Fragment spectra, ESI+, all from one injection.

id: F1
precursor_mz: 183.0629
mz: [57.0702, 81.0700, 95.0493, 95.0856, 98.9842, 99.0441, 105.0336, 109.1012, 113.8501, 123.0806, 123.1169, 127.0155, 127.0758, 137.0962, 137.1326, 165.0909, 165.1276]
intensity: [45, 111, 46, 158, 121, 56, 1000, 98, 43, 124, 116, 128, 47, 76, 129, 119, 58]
Tentative composition C7H12NaO4+. Estimated probability 0.73. Retention 255 s.
Chance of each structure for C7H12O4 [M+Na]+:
- 3,3-Dimethylglutaric acid, CC(C)(CC(=O)O)CC(=O)O (8%)
- 2,2-dimethylglutaric acid, CC(C)(CCC(=O)O)C(=O)O (6%)
- none of these (86%)
Fragment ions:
- 105.0336 C7H5O+ (loss of H7NaO3)
- 99.0441 C5H7O2+ (loss of C2H5NaO2)
- 95.0493 C6H7O+ (loss of CH5NaO3)
- 81.0700 C6H9+
- 57.0702 C4H9+

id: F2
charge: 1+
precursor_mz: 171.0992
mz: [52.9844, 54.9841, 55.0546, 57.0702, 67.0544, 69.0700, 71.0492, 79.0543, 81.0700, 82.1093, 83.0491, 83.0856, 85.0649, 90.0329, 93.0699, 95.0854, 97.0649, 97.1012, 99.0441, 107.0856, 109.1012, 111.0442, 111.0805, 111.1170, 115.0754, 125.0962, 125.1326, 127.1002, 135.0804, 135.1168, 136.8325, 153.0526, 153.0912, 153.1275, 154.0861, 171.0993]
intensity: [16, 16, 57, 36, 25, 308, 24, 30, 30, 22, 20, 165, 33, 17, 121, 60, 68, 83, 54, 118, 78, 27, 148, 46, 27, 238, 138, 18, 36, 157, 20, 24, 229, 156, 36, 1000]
Small ions: 115.0754 C6H11O2+, 111.0442 C6H7O2+, 99.0441 C5H7O2+, 97.0649 C6H9O+, 57.0702 C4H9+. Retention 258 s.

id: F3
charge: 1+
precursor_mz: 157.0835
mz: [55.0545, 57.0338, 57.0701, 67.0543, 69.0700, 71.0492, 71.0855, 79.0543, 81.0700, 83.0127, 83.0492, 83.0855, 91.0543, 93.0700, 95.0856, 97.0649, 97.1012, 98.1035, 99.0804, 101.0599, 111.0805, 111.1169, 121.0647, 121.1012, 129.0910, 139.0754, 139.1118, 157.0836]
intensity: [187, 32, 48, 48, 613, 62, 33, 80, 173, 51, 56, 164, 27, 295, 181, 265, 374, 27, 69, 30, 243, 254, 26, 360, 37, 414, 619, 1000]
C6H14NaO3+; most likely C6H14O3 as [M+Na]+. No structure assigned. Retention 259 s.

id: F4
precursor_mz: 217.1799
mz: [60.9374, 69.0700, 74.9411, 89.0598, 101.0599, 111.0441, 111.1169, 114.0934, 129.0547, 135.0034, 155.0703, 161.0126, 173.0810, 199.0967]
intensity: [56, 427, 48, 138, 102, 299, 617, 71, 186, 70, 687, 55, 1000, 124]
C12H25O3+; most likely C12H24O3 as [M+H]+. No structure assigned. Retention 260 s.

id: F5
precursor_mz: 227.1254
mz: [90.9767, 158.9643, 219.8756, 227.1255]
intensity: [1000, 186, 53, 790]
The ion is C10H20NaO4+. Another ion of the same compound would help confirm this. Much of the strong signal is not assigned to this ion. Retention 261 s.

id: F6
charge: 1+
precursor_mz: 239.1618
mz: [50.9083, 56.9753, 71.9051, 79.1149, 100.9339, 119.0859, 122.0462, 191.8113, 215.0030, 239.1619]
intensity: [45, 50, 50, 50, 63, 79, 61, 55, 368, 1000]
Tentative composition C12H24NaO3+. Another ion of the same compound would help confirm this. Retention 261 s.

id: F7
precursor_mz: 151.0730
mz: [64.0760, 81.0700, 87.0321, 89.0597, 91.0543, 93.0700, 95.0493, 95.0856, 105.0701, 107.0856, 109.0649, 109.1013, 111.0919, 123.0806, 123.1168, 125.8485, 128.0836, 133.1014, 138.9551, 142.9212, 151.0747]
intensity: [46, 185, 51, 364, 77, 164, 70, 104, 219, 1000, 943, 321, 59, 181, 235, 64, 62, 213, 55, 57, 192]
C9H11O2+; most likely C9H10O2 as [M+H]+. No structure assigned. Estimated probability 0.78. Retention 262 s.
Fragment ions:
- 151.0747 C9H11O2+ precursor
- 123.0806 C8H11O+ (loss of CO)
- 109.0649 C7H9O+ (loss of C2H2O)
- 107.0856 C8H11+ (loss of CO2)
- 105.0701 C8H9+ (loss of CH2O2)
- 95.0856 C7H11+ (loss of C2O2)
- 95.0493 C6H7O+ (loss of C3H4O)
- 93.0700 C7H9+ (loss of C2H2O2)
- 91.0543 C7H7+ (loss of C2H4O2)
- 81.0700 C6H9+ (loss of C3H2O2)

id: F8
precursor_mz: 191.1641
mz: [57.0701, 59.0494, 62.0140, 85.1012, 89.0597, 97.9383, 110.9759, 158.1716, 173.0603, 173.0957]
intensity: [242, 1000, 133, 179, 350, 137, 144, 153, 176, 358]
C10H23O3+; most likely C10H22O3 as [M+H]+. No structure assigned. A better scan would help confirm this. Estimated probability 0.83. Retention 263 s.
Fragment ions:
- 89.0597 C4H9O2+
- 85.1012 C6H13+
- 59.0494 C3H7O+
- 57.0701 C4H9+

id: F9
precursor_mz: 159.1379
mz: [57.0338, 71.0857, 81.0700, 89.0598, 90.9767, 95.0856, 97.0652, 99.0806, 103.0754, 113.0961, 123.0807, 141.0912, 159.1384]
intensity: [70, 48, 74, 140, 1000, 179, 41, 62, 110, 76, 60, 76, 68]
C9H19O2+; most likely C9H18O2 as [M+H]+. No structure assigned. Much of the strong signal is not assigned to this ion. Retention 263 s.

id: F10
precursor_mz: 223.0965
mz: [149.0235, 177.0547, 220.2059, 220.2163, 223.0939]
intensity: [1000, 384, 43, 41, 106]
[M+H]+ of C12H14O4; best candidate, uncertain: Diethyl phthalate, CCOC(=O)c1ccccc1C(=O)OCC. Estimated probability 0.65. Retention 263 s.
Chance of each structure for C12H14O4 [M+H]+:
- Diethyl phthalate, CCOC(=O)c1ccccc1C(=O)OCC (65%)
- none of these (35%)
Fragment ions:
- 177.0547 C10H9O3+ (loss of C2H6O)
- 149.0235 C8H5O3+ (loss of C4H10O)

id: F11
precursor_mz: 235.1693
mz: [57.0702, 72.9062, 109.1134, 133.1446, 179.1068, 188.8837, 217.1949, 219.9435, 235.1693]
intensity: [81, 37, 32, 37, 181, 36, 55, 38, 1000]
C15H23O2+; most likely C15H22O2 as [M+H]+. No structure assigned. Estimated probability 0.87. Retention 265 s.
Chance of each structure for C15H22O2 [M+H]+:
- 3,5-Di-tert-butylsalicylaldehyde, CC(C)(C)c1cc(C=O)c(O)c(C(C)(C)C)c1 (14%)
- 3,5-Ditert-butyl-4-hydroxybenzaldehyde, CC(C)(C)c1cc(C=O)cc(C(C)(C)C)c1O (4%)
- none of these (82%)
Fragment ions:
- 235.1693 C15H23O2+ precursor
- 179.1068 C11H15O2+ (loss of C4H8)
- 57.0702 C4H9+

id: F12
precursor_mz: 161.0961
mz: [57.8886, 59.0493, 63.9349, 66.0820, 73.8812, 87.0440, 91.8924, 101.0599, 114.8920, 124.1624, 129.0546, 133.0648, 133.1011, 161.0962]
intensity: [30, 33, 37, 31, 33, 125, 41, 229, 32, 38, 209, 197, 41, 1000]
Tentative composition C11H13O+. A better scan would help confirm this. Retention 265 s.

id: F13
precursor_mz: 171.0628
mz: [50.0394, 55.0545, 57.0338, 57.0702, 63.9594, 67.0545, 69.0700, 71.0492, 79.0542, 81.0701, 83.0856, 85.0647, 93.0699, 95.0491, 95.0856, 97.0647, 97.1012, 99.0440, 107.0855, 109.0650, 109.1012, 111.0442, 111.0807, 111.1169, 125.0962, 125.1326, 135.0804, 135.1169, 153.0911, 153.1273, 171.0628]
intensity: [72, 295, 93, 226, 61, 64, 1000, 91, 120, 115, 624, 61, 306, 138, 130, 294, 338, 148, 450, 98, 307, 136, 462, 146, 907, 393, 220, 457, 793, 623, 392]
C6H12NaO4+; most likely C6H12O4 as [M+Na]+. No structure assigned. Retention 265 s.

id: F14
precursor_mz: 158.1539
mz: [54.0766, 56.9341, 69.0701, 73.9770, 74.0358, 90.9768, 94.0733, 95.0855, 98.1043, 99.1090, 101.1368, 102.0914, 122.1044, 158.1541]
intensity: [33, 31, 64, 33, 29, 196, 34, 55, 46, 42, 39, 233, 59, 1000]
C9H20NO+; most likely C9H19NO as [M+H]+. No structure assigned. Retention 266 s.

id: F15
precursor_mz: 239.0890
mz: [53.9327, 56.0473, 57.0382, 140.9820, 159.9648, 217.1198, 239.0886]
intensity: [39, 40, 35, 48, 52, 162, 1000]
Tentative composition C10H16NaO5+. Another ion of the same compound would help confirm this. Retention 267 s.

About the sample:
Instrument: Q Exactive HF
Preparation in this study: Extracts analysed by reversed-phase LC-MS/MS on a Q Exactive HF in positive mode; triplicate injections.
Study design: Interlaboratory comparison of LC-MS/MS analysis of marine dissolved organic matter (DOM) and an algae extract. Samples include an algae extract, a marine DOM sample, and mixtures of the two at different ratios, with QC mix and water blanks.
Method: positive mode LC-MS/MS, Q Exactive HF
Run type: pooled QC
Data set: DOM Interlab-LCMS 2021 - Lab24
